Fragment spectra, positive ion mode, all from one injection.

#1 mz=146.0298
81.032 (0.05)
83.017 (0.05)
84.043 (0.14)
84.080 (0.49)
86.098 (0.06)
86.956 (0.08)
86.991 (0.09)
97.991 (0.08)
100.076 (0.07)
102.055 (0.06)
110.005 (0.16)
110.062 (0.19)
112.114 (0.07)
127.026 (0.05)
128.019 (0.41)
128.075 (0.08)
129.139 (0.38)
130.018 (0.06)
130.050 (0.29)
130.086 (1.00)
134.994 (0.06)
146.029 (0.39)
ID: Losses from the precursor: H2O to 128.019. Retention 0.3 min.

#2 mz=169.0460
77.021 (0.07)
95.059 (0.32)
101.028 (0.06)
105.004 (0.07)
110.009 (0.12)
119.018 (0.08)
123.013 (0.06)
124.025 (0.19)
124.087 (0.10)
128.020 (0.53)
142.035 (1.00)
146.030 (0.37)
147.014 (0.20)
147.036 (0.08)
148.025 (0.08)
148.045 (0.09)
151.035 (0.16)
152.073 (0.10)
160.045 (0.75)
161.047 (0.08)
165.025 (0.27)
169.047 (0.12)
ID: Losses from the precursor: H2O to 151.035, HCN to 142.035, CH3NO to 124.025. Retention 0.3 min.

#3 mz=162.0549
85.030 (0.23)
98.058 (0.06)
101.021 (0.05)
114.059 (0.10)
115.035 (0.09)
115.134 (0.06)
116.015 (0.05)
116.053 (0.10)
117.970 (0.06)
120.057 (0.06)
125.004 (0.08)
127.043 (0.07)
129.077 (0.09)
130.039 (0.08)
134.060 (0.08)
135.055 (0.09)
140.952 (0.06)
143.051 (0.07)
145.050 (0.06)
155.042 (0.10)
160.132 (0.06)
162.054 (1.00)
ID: Losses from the precursor: CO to 134.060. Ion C9H8NO2+, likely [M+H]+ of C9H7NO2; structure open. Retention 0.5 min.

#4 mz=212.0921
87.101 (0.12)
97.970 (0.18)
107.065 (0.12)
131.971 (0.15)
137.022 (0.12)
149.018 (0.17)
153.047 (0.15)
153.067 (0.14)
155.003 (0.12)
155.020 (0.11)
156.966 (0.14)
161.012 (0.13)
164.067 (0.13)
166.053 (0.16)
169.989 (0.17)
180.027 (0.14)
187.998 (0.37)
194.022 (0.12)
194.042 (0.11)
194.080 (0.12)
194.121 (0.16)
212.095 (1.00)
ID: No annotation. Retention 0.7 min.

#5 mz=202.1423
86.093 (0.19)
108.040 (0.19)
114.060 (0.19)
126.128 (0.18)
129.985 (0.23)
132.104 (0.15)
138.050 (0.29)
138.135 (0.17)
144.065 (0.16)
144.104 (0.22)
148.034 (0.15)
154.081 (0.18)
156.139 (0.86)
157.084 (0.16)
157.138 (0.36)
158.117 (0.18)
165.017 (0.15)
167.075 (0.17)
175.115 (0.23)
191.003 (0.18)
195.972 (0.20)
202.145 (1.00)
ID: Losses from the precursor: C2H7N to 157.084. Retention 1.0 min.

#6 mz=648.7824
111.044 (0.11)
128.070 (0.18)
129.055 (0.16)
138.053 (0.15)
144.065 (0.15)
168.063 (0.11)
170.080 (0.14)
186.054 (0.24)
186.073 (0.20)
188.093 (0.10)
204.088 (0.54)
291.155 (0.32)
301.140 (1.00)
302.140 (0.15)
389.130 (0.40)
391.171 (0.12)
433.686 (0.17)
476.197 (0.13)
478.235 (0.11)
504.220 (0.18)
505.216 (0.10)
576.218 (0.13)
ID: Fragments with one fitting formula: 144.065 C6H10NO3+, 129.055 C6H9O3+, 128.070 C6H10NO2+. Retention 1.5 min.

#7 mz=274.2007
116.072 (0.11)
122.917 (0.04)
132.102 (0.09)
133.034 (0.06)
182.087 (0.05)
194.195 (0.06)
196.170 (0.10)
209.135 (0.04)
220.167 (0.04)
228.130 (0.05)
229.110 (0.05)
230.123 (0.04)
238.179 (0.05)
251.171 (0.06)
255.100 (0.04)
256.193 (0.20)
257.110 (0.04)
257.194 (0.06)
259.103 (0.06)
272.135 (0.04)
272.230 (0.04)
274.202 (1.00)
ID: Losses from the precursor: 2 H2O to 238.179. Ion formula probably C14H28NO4+. Retention 1.9 min.

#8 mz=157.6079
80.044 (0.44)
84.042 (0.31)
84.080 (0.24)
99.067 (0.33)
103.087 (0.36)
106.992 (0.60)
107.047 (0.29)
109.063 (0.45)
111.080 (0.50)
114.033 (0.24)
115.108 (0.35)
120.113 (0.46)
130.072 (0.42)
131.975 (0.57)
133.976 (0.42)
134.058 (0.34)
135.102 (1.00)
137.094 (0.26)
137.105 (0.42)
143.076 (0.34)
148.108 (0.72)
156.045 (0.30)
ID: Not annotated. Retention 1.9 min.

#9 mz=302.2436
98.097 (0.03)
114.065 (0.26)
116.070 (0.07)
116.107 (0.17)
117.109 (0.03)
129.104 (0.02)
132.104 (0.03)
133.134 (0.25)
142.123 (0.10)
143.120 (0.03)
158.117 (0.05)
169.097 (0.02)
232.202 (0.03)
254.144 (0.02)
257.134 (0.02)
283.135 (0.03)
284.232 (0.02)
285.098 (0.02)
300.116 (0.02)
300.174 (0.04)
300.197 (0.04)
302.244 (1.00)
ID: Fragments with one fitting formula: 142.123 C8H16NO+, 133.134 C6H17N2O+, 116.107 C6H14NO+. Retention 2.0 min.

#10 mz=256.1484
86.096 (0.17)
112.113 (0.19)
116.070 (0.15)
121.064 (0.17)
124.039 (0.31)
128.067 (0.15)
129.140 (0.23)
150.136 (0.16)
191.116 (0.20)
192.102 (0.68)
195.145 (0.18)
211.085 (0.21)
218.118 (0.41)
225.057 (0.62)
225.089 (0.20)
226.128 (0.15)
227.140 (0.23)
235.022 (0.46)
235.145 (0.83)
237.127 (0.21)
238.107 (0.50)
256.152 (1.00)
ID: Not annotated. Retention 2.0 min.

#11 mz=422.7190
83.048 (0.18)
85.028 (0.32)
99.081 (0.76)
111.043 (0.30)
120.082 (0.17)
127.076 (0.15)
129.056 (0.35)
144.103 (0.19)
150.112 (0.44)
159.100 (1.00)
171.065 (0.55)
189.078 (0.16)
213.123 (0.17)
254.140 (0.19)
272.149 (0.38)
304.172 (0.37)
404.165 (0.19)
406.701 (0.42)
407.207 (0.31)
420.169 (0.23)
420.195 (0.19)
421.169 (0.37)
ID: Fragments with one fitting formula: 150.112 C6H16NO3+, 99.081 C6H11O+, 85.028 C4H5O2+. Retention 2.1 min.

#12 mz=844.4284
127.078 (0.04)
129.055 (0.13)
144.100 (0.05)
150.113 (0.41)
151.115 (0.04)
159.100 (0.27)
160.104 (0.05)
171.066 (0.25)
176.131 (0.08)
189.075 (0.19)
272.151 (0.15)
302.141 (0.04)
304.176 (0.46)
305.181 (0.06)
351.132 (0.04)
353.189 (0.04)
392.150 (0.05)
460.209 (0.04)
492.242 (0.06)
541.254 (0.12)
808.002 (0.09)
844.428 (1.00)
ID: Fragments with one fitting formula: 171.066 C9H7N4+, 150.113 C6H16NO3+. Retention 2.1 min.

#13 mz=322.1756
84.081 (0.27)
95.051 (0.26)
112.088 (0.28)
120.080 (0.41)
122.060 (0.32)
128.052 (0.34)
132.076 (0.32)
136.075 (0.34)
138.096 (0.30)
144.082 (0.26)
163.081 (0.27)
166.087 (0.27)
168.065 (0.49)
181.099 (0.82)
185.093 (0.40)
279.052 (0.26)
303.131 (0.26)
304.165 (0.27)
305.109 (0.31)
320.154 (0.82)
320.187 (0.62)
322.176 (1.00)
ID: Losses from the precursor: H2O to 304.165. Ion formula probably C16H24N3O4+. This scan alone may not settle the call. Retention 2.2 min.

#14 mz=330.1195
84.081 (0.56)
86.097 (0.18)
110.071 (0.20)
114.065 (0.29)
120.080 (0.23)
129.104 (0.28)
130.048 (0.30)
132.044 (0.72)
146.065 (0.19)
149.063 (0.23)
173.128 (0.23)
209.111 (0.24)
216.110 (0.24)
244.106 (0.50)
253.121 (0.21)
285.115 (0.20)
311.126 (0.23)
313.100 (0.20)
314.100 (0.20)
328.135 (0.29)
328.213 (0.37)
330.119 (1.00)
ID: Fragments with one fitting formula: 173.128 C8H17N2O2+, 120.080 C8H10N+, 84.081 C5H10N+. Possible markers: 120.080 (phenylalanine immonium), 84.081 (lysine or pipecolate immonium). Retention 2.2 min.

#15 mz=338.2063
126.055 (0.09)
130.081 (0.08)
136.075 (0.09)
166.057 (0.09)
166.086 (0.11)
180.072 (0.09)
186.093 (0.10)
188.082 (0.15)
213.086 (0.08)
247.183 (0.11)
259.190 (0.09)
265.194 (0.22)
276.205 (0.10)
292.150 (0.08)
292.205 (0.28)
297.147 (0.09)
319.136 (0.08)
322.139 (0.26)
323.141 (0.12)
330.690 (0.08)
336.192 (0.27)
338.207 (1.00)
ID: Fragments with one fitting formula: 126.055 C6H8NO2+. Retention 2.2 min.

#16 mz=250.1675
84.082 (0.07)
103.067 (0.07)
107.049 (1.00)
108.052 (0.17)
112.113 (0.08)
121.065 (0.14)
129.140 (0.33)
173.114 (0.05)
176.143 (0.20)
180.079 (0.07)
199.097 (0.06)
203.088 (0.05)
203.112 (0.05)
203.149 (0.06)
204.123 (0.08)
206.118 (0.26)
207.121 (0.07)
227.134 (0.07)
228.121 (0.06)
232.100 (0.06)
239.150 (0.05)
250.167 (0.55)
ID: Fragments with one fitting formula: 112.113 C7H14N+. Retention 2.3 min.

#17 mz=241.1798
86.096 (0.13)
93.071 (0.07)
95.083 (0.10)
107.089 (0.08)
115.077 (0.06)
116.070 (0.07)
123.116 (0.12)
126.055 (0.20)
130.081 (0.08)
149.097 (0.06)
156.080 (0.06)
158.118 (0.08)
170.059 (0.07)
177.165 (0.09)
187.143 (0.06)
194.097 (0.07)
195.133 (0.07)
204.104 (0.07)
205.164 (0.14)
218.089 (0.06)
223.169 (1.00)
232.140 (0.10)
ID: Losses from the precursor: H2O to 223.169. Fragments with one fitting formula: 123.116 C9H15+. Retention 2.5 min.

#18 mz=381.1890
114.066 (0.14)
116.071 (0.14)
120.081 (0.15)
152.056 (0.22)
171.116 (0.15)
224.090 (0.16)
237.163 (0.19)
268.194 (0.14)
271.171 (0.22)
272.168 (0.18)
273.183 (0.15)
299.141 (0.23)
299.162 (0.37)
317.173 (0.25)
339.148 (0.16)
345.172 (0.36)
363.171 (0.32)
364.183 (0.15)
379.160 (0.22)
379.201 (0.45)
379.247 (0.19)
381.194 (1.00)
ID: Losses from the precursor: CH2O2 + H2O to 317.173. Fragments with one fitting formula: 116.071 C5H10NO2+, 114.066 C4H8N3O+. Retention 2.6 min.

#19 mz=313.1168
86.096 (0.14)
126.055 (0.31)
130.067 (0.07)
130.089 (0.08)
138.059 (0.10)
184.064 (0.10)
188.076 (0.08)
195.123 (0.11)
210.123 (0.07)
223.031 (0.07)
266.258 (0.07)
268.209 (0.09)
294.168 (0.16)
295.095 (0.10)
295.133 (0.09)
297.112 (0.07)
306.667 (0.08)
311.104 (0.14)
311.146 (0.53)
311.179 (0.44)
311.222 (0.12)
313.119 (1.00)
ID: Fragments with one fitting formula: 126.055 C6H8NO2+, 86.096 C5H12N+. Possible markers: 86.096 (leucine or isoleucine immonium). Retention 2.6 min.

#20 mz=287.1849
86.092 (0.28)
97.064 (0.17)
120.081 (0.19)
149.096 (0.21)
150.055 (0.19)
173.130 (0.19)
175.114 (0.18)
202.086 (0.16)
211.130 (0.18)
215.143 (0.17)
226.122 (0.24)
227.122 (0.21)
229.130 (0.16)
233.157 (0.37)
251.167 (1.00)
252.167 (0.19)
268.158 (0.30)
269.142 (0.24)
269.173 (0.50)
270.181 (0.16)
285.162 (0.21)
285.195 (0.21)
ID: Fragments with one fitting formula: 120.081 C8H10N+. Possible markers: 120.081 (phenylalanine immonium). Retention 2.7 min.

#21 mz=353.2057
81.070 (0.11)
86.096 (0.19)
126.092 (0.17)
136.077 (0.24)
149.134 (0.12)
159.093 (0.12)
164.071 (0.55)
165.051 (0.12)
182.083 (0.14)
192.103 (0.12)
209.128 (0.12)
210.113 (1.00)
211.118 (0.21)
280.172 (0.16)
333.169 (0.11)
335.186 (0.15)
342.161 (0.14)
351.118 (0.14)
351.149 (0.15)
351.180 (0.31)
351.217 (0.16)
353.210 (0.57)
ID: Fragments with one fitting formula: 126.092 C7H12NO+, 86.096 C5H12N+, 81.070 C6H9+. Possible markers: 86.096 (leucine or isoleucine immonium). Retention 2.8 min.

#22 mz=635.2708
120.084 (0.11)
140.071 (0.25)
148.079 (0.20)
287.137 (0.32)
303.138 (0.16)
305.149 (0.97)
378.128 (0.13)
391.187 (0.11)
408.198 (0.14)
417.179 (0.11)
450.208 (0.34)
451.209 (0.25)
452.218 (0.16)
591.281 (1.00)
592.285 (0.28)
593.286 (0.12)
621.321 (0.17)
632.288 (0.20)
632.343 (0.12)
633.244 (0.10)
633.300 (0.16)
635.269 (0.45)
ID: Losses from the precursor: CO2 to 591.281. Ion formula probably C33H39N4O9+. Class: Tetrapyrroles and derivatives. Retention 3.0 min.

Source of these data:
Sample origin: Mus musculus
Mass spectrometer: maXis
Time: 4 months
Material: feces
Method: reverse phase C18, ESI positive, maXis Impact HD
Health: no IgA
Extract: ethanol-water (9:1)
Strain: FVB
Treatment: normal chow diet
Antibiotics: none
Title: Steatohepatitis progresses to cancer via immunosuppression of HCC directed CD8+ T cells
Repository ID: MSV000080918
